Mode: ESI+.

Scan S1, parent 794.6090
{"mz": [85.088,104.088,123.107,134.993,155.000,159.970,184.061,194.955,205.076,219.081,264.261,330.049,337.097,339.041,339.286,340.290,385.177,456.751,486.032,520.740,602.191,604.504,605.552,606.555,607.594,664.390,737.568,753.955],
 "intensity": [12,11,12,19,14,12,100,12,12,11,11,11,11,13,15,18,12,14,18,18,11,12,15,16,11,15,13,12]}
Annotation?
Composition C46H85NO7P+; not identified further. A better scan would help confirm this. It comes off at 464 s.

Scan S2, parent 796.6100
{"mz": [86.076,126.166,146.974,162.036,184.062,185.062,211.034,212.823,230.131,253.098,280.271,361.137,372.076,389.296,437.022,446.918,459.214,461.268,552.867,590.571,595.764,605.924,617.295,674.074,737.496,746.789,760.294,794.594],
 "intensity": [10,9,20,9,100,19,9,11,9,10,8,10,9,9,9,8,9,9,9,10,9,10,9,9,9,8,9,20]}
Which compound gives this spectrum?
Ion formula probably C46H85NO7P+. What was isolated is the M+2 isotope of that ion. It comes off at 472 s.

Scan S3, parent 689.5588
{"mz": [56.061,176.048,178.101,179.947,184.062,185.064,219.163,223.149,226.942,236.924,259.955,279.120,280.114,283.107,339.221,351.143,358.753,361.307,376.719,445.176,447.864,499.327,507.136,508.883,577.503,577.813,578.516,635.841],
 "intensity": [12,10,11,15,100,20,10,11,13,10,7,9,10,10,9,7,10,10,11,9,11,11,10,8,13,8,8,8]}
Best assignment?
Ion formula probably C38H78N2O6P+. It comes off at 555 s.

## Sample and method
Organism or sample type: Homo sapiens
MS platform: maXis
Sample metadata: method: C18 reversed-phase, positive ESI, maXis qTOF; material: sputum
Study: Cross Sectional CF Sputum Samples
